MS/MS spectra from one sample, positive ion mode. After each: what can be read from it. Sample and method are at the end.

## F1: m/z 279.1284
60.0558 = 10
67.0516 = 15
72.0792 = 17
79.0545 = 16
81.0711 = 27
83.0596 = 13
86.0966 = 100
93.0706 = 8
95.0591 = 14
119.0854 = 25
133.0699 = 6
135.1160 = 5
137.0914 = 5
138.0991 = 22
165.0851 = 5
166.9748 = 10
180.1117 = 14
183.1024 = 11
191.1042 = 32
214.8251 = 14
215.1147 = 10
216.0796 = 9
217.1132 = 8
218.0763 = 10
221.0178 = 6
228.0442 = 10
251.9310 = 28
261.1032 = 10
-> Low-mass fragments fit 86.0966 C5H12N+, 79.0545 C6H7+.

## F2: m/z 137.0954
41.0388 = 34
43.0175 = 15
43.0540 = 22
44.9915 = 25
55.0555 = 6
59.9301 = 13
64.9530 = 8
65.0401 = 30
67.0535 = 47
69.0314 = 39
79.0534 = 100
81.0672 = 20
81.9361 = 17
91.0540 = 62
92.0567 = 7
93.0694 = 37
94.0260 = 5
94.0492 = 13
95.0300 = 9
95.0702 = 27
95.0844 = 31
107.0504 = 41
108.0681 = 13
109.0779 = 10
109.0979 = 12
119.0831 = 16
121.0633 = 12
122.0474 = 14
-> Mass differences fit C2H2O to 95.0844, C2H6O to 91.0540. Low-mass fragments fit 93.0694 C7H9+, 91.0540 C7H7+, 43.0540 C3H7+, 43.0175 C2H3O+, 41.0388 C3H5+.

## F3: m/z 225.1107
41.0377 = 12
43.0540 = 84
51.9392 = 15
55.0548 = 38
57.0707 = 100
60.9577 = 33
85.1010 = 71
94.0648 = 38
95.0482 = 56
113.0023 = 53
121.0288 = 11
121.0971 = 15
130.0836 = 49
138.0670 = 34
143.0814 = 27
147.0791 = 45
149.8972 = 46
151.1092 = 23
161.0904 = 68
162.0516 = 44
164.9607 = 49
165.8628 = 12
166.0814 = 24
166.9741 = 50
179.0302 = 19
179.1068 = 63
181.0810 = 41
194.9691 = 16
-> Mass differences fit C2H2O3 to 151.1092. Low-mass fragments fit 121.0971 C4H13N2O2+, 94.0648 C6H8N+, 85.1010 C6H13+, 43.0540 C3H7+.

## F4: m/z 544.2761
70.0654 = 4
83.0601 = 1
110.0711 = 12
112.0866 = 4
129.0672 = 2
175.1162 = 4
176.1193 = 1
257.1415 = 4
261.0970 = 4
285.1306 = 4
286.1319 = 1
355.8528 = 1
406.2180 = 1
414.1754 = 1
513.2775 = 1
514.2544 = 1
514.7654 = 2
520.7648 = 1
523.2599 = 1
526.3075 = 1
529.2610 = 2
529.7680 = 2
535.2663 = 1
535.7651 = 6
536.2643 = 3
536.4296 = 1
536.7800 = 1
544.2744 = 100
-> Low-mass fragments fit 112.0866 C5H10N3+, 110.0711 C5H8N3+, 83.0601 C4H7N2+, 70.0654 C4H8N+.

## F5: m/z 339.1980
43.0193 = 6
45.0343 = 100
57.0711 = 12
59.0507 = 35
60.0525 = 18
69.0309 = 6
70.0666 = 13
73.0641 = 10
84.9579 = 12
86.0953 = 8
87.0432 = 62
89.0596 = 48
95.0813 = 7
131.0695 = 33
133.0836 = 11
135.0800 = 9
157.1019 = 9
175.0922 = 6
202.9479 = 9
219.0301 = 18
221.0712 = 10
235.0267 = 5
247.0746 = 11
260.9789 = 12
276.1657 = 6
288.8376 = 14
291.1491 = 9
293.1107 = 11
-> Low-mass fragments fit 135.0800 C9H11O+, 89.0596 C4H9O2+.

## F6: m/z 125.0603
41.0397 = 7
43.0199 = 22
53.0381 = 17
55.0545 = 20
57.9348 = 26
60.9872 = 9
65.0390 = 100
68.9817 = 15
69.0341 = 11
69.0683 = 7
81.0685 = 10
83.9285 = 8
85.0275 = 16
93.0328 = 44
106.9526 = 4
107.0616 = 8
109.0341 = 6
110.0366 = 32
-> Mass differences fit C2H4O2 to 65.0390. Low-mass fragments fit 55.0545 C4H7+, 53.0381 C4H5+.

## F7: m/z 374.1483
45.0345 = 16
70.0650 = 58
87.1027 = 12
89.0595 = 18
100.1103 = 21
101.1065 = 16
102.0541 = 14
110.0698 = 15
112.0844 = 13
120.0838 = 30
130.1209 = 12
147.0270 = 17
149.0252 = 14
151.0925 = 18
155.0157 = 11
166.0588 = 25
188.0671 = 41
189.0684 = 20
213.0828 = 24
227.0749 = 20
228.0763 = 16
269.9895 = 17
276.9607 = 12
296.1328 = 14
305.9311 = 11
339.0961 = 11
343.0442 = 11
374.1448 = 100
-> Low-mass fragments fit 89.0595 C4H9O2+, 70.0650 C4H8N+.

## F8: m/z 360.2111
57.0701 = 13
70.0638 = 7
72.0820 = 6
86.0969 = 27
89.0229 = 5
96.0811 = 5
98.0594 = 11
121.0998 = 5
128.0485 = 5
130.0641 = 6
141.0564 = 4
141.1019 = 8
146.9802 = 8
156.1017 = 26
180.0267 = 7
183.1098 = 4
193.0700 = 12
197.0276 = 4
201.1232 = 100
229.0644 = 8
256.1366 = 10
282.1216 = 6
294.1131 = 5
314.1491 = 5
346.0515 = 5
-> Low-mass fragments fit 156.1017 C8H14NO2+, 141.1019 C7H13N2O+, 96.0811 C6H10N+, 89.0229 C3H5O3+, 57.0701 C4H9+.

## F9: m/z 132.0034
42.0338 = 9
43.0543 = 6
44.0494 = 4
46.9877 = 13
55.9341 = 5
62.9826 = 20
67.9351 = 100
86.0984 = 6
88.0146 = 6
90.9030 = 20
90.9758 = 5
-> Reads as inorganic or metal-containing ion.

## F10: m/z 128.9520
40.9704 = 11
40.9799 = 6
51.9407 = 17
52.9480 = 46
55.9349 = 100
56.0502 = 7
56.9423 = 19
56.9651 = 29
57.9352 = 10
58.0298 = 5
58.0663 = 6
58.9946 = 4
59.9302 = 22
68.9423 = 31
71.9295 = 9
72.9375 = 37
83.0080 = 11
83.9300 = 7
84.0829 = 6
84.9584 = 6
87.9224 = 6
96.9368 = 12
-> Reads as inorganic or metal-containing ion. A better scan would help confirm this.

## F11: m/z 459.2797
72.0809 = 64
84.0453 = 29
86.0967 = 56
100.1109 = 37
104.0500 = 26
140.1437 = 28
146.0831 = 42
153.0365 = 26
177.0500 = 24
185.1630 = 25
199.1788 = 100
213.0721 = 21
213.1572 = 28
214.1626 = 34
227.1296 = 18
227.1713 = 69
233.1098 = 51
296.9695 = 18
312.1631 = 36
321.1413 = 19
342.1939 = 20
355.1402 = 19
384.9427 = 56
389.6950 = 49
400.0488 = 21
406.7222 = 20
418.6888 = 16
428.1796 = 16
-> Low-mass fragments fit 86.0967 C5H12N+, 72.0809 C4H10N+.

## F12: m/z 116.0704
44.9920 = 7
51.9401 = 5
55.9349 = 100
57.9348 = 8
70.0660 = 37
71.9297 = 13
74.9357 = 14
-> Composition C5H10NO2+; not identified further. Some main peaks are unassigned, so the spectrum may be mixed.

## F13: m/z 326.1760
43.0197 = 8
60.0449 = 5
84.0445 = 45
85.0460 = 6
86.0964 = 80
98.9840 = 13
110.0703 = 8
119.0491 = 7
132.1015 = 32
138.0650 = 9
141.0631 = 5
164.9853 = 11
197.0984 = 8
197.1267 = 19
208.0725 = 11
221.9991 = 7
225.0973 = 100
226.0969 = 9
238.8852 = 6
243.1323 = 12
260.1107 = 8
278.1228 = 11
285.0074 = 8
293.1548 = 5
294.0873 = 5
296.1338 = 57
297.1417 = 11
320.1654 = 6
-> Low-mass fragments fit 132.1015 C6H14NO2+, 86.0964 C5H12N+, 84.0445 C4H6NO+.

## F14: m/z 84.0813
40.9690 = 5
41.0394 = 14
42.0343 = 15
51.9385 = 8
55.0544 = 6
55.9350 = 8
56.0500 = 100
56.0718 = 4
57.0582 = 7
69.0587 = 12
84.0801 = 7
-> Mass differences fit C2H4 to 56.0500, C3H6 to 42.0343. Low-mass fragments fit 55.0544 C4H7+.

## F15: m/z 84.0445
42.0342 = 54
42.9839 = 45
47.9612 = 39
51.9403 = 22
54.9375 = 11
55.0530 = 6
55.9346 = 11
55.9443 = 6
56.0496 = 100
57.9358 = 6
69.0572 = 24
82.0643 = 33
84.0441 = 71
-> Mass differences fit CO to 56.0496, C2H2O to 42.0342. Low-mass fragments fit 56.0496 C3H6N+, 42.0342 C2H4N+.

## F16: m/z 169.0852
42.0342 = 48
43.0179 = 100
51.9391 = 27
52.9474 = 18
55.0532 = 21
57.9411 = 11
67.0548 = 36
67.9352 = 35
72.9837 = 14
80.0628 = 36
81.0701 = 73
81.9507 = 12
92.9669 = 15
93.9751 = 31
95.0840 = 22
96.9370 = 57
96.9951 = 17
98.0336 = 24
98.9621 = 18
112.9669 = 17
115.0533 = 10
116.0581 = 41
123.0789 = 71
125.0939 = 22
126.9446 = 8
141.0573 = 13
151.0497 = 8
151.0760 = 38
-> Mass differences fit CH2O2 to 123.0789, C2H2O3 to 95.0840. Low-mass fragments fit 81.0701 C6H9+, 43.0179 C2H3O+.

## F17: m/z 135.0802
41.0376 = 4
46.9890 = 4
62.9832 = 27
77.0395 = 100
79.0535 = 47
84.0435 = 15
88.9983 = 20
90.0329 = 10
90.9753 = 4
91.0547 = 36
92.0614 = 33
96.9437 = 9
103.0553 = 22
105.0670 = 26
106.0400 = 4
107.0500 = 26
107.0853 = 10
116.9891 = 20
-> Ion formula probably C9H11O+. The call may need more than this one scan.

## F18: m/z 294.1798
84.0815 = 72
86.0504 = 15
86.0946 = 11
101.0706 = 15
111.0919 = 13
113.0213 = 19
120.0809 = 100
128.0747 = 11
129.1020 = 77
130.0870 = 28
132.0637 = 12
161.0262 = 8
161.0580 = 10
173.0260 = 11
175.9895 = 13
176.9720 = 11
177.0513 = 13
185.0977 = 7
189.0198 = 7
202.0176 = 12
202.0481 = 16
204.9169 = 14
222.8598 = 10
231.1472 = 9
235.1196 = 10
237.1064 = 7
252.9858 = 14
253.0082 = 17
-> Low-mass fragments fit 129.1020 C6H13N2O+, 120.0809 C8H10N+, 111.0919 C6H11N2+, 101.0706 C4H9N2O+.

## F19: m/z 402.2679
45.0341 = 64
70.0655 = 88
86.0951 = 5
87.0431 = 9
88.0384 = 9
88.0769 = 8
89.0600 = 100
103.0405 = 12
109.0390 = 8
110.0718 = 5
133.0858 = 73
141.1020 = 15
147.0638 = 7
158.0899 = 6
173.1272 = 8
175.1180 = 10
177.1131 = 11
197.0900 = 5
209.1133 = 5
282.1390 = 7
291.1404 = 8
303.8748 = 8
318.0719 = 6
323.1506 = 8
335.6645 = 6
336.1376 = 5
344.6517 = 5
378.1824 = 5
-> Low-mass fragments fit 141.1020 C7H13N2O+, 133.0858 C6H13O3+, 89.0600 C4H9O2+, 70.0655 C4H8N+.

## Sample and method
Organism: Homo sapiens
MS platform: 6545 Q-TOF LC/MS
Data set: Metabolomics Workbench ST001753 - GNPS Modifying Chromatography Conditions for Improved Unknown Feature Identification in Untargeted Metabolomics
